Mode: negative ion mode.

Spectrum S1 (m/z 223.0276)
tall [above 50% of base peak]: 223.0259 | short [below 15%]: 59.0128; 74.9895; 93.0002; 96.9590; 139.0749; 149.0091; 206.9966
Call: Small ions: 59.0128 C2H3O2-. Ranked ion formulas (unconfirmed): C8H7N4O2S- 0.21. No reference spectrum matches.

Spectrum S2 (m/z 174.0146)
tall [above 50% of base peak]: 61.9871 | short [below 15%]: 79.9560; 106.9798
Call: Best ion formula, uncertain: C4H4N3O5-. Confidence 0.64.

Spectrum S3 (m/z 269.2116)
tall [above 50% of base peak]: 269.2112 [C16H29O3- precursor] | short [below 15%]: 57.0337 [C3H5O-]; 59.0129 [C2H3O2-]; 62.9631; 97.0647 [C6H9O-]; 111.0806 [C7H11O-]; 113.0958 [C7H13O-]; 127.1114 [C8H15O-]; 153.1270 [C10H17O-]; 169.1591 [C11H21O-]; 171.1389; 197.1897 [C13H25O- (loss of C3H4O2)]; 212.0490; 223.2047 [C15H27O- (loss of CH2O2)]; 225.2229; 226.2246; 251.2006 [C16H27O2- (loss of H2O)]
Call: Ion formula C16H29O3-; adduct and structure open. Class: Fatty Acyls. Confidence 1.00.

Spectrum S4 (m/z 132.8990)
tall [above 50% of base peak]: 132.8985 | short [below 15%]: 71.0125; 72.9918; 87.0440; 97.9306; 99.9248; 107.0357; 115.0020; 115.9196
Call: No confident formula. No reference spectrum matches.

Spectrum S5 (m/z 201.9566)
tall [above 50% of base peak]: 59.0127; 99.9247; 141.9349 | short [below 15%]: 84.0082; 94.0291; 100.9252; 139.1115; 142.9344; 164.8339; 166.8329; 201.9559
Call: Likely inorganic or metal-containing ion. Confidence 0.80.

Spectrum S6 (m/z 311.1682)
tall [above 50% of base peak]: 311.1672 [C17H27O3S- precursor] | short [below 15%]: 183.0117; 184.0188 [C8H8O3S-•]; 197.0259 [C9H9O3S-]; 198.0336 [C9H10O3S-•]; 249.2203; 267.2299; 293.2097
Call: C17H27O3S-; most likely C17H28O3S as [M-H]-. No structure assigned. Class: Benzene and substituted derivatives. This scan alone may not settle the call. Confidence 0.92.
Chance of each structure for C17H28O3S [M-H]-: 4-undecan-3-ylbenzenesulfonic acid, CCCCCCCCC(CC)c1ccc(S(=O)(=O)O)cc1: 0.12; 4-undecan-6-ylbenzenesulfonic acid, CCCCCC(CCCCC)c1ccc(S(=O)(=O)O)cc1: 0.10; C11-LAS, CCCCCCC(CCCC)c1ccc(S(=O)(=O)O)cc1: 0.06; 4-undecan-2-ylbenzenesulfonic acid, CCCCCCCCCC(C)c1ccc(S(=O)(=O)O)cc1: 0.06; other: 0.66

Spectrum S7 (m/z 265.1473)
tall [above 50% of base peak]: 96.9589 [HO4S-]; 265.1466 [C12H25O4S- precursor]
Call: C12H25O4S-; most likely C12H26O4S as [M-H]-. No structure assigned. This scan alone may not settle the call. Confidence 0.83.
Chance of each structure for C12H26O4S [M-H]-: Dodecyl sulfate, CCCCCCCCCCCCOS(=O)(=O)O: 0.21; dodecan-5-yl hydrogen sulfate, CCCCCCCC(CCCC)OS(=O)(=O)O: 0.04; dodecan-4-yl hydrogen sulfate, CCCCCCCCC(CCC)OS(=O)(=O)O: 0.04; dodecan-6-yl hydrogen sulfate, CCCCCCC(CCCCC)OS(=O)(=O)O: 0.03; other: 0.68

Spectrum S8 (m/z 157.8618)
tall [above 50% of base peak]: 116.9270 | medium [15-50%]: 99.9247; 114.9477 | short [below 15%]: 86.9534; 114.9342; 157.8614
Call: Likely inorganic or metal-containing ion. Confidence 0.80.

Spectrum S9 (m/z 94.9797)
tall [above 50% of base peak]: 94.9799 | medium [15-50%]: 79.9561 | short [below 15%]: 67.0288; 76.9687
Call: [M-H]- of CH4O3S, probably Methanesulfonic acid, CS(=O)(=O)O. Confidence 0.80.
Chance of each structure for CH4O3S [M-H]-: Methanesulfonic acid, CS(=O)(=O)O: 0.80; other: 0.20

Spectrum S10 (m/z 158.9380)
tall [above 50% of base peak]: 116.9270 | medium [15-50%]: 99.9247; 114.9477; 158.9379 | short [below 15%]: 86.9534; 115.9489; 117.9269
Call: Likely inorganic or metal-containing ion. Confidence 0.80.

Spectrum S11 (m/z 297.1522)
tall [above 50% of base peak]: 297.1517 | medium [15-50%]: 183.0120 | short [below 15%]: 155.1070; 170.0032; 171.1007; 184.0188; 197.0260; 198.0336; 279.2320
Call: C16H25O3S-; most likely C16H26O3S as [M-H]-. No structure assigned.

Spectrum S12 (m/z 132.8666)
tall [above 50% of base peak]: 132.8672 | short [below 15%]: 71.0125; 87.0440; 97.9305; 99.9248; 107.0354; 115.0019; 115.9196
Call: No confident formula. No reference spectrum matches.

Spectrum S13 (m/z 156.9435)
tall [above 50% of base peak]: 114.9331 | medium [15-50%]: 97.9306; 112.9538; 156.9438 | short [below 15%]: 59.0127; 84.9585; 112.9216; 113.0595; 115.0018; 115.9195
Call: Reads as nickel adduct ion (NiC5H2NNa-). Confidence 0.86.

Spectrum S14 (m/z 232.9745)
tall [above 50% of base peak]: 59.0127 [C2H3O2-] | short [below 15%]: 124.0387; 188.9854 [C8H7Cl2O- (loss of CO2)]
Call: C9H7Cl2O3-; most likely C9H8Cl2O3 as [M-H]-. No structure assigned. Confidence 0.86.

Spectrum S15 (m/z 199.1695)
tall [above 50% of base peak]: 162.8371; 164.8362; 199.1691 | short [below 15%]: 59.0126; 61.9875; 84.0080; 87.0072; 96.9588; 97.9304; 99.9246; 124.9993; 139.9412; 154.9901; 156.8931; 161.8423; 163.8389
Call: C12H23O2-; most likely C12H24O2 as [M-H]-. No structure assigned. Much of the strong signal is not assigned to this ion.

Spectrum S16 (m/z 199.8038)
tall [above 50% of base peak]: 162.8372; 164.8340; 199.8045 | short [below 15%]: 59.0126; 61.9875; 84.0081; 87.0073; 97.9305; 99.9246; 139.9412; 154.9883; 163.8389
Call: No confident formula. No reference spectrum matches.

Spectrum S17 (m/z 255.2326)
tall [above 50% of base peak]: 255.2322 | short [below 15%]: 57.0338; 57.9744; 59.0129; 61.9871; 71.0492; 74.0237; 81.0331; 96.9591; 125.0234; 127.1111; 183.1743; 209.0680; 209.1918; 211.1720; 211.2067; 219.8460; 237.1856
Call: Best ion formula, uncertain: C16H31O2-.

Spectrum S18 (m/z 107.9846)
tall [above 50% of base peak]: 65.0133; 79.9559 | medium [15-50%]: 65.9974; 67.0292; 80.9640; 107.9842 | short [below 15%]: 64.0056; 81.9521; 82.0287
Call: No confident formula. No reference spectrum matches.

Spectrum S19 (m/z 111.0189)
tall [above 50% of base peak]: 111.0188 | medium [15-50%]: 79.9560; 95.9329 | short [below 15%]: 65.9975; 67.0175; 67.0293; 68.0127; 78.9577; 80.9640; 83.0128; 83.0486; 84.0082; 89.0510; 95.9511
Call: Best ion formula, uncertain: C4H3N2O2-.

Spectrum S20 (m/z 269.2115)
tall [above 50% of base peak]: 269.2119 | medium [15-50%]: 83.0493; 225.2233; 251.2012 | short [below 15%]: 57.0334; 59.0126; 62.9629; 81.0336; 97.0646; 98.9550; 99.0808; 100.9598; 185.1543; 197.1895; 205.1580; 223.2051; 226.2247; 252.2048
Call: Small ions: 59.0126 C2H3O2-, 57.0334 C3H5O-. No confident formula. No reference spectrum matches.

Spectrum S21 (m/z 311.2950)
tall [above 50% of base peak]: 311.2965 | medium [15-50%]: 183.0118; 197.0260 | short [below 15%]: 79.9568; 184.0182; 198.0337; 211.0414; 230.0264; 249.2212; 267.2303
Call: C20H39O2-; most likely C20H40O2 as [M-H]-. No structure assigned.

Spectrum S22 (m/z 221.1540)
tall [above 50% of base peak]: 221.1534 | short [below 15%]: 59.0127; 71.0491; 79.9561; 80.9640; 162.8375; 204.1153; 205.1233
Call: C14H21O2-; most likely C14H22O2 as [M-H]-. No structure assigned.

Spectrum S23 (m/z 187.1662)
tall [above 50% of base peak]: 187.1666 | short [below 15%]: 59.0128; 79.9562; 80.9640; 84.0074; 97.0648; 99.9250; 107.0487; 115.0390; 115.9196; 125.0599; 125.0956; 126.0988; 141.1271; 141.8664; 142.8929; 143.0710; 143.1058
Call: No confident formula. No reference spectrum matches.

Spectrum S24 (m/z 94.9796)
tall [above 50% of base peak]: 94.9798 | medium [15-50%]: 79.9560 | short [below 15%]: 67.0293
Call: [M-H]- of CH4O3S, probably Methanesulfonic acid, CS(=O)(=O)O. Confidence 0.80.
Chance of each structure for CH4O3S [M-H]-: Methanesulfonic acid, CS(=O)(=O)O: 0.80; other: 0.20

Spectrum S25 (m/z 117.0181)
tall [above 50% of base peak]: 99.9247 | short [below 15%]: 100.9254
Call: Ion formula C4H5O4-; adduct and structure open.

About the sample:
Source given for the study: Rattus norvegicus
Mass spectrometer: Thermo Q Exactive HF-X Orbitrap
Preparation in this study: Cells washed with PBS, quenched in methanol, extracted with methanol:water 4:1 by freeze-thaw, reconstituted in methanol:water 7:3. HSS T3 reversed-phase UPLC, Q Exactive HF-X, positive and negative ESI, full scan m/z 75-1000 with data-dependent MS2.
Method: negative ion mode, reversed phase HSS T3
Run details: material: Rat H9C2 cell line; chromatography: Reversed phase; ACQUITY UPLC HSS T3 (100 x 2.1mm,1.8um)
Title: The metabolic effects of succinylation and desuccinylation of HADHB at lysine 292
